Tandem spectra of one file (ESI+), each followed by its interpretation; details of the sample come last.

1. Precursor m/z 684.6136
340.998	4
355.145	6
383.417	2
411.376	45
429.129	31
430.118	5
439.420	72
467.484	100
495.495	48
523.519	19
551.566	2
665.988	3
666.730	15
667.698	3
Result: Composition C41H82NO6+; not identified further. This scan alone may not settle the call. Eluted at 65.1 min.

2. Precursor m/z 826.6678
183.992	100	C7H5O4P+•
185.120	2
558.640	2
560.478	3
766.669	8
767.737	74
817.283	2
Result: Tentative composition C48H93NO7P+. Another ion of the same compound would help confirm this. Eluted at 64.9 min.

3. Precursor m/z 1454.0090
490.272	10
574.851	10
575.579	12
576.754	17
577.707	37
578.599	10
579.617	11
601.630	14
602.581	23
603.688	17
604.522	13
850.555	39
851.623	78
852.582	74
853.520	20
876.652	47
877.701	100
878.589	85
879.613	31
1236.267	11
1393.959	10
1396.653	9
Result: Tentative composition C81H147O17P2+. Another ion of the same compound would help confirm this. Much of the strong signal is not assigned to this ion. Eluted at 64.9 min.

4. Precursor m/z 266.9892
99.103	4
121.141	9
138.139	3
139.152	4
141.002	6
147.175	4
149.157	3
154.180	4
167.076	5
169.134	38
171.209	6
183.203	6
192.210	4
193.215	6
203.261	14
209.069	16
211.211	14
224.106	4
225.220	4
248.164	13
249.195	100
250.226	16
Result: Reads as inorganic or metal-containing ion. This scan alone may not settle the call. Eluted at 65.2 min.

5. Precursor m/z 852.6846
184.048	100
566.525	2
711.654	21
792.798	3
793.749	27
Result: Tentative composition C50H95NO7P+. Eluted at 65.0 min.

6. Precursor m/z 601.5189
93.070	26	C7H9+
95.086	100	C7H11+
97.101	34	C7H13+
107.086	25	C8H11+
109.101	65	C8H13+
111.117	15	C8H15+
119.085	9	C9H11+
121.101	47	C9H13+
123.117	39	C9H15+
133.101	17	C10H13+
135.117	42	C10H15+
137.132	16	C10H17+
147.117	11	C11H15+
149.132	24	C11H17+
151.148	11	C11H19+
161.132	13	C12H17+
163.148	15	C12H19+
175.148	10	C13H19+
247.242	11	C18H31+
263.237	21	C18H31O+
265.252	24	C18H33O+
601.519	94	C39H69O4+ (precursor)
Result: Ion C39H69O4+, likely [M+H-H2O]+ of C39H70O5; structure open. Eluted at 65.4 min.

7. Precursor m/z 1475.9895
95.086	8	C7H11+
109.101	5	C8H13+
121.101	3
123.117	3
135.117	3
176.992	4
195.002	3
256.958	13	C3H8NaO8P2+
263.236	4	C18H31O+
265.252	5	C18H33O+
274.969	100	C3H10NaO9P2+
599.503	4
601.518	79
603.532	3
611.232	3
875.481	4
Result: Tentative composition C81H146NaO17P2+. Class: Glycerophospholipids. Eluted at 65.0 min.

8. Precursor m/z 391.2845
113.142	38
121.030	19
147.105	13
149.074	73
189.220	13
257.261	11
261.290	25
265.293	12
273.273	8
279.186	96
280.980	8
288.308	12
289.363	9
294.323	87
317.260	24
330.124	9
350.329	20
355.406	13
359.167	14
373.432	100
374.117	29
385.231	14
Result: Tentative composition C24H39O4+. This scan alone may not settle the call. Much of the strong signal is not assigned to this ion. Eluted at 65.4 min.

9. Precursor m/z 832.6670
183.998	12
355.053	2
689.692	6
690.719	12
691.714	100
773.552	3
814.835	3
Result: Tentative composition C47H93NO8P+. What was isolated is the M+2 isotope of that ion. Eluted at 65.4 min.

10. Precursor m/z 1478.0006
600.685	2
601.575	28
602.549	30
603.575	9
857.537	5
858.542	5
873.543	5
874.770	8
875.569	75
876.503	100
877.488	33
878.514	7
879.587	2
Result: Tentative composition C81H148NaO17P2+. This scan alone may not settle the call. Much of the strong signal is not assigned to this ion. Eluted at 65.1 min.

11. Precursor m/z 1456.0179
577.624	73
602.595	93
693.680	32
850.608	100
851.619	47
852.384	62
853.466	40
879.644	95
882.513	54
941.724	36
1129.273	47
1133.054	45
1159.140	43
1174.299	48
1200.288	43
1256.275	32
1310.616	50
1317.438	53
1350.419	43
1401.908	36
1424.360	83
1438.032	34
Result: Tentative composition C81H149O17P2+. Another ion of the same compound would help confirm this. Much of the strong signal is not assigned to this ion. Eluted at 65.0 min.

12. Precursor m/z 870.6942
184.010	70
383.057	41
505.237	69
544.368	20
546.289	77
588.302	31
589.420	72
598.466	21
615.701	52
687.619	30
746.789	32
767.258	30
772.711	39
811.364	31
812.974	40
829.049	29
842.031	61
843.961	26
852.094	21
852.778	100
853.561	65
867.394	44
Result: Tentative composition C50H97NO8P+. Eluted at 65.0 min.

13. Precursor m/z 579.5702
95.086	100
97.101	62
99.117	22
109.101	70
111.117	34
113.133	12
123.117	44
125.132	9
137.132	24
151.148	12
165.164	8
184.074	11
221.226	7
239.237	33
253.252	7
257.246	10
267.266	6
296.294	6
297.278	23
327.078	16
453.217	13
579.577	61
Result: Ranked ion formulas (unconfirmed): C38H75O3+ (score 0.79, explains 86%). The first would be C38H74O3 as [M+H]+. If C38H75O3+: assigned ions: 297.278 C19H37O2+, 257.246 C16H33O2+, 253.252 C17H33O+, 239.237 C16H31O+, 221.226 C16H29+, 165.164 C12H21+, 151.148 C11H19+, 137.132 C10H17+, 125.132 C9H17+, 123.117 C9H15+, 113.133 C8H17+, 111.117 C8H15+, 109.101 C8H13+, 99.117 C7H15+, 97.101 C7H13+, 95.086 C7H11+. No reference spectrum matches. Eluted at 65.2 min.

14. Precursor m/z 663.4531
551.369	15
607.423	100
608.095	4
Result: Composition C42H64O4P+; not identified further. This scan alone may not settle the call. Eluted at 65.1 min.

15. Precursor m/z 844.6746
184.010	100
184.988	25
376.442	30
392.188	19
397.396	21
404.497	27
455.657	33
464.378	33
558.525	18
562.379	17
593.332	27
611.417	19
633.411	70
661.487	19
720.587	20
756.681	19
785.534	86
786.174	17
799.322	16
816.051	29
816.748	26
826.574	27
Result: Tentative composition C48H95NO8P+. This scan alone may not settle the call. Eluted at 64.9 min.

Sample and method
Organism or sample type: Homo sapiens
Mass spectrometer: LTQ Orbitrap Velos
Extract: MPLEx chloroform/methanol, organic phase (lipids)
Material: cultured lung cells, lipid extract
Time: 7 h
Treatment: mock infection
Strain: Calu-3
Method: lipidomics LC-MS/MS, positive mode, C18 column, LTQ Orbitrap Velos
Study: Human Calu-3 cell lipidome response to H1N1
Tags: omics, lipidomics, H7N9
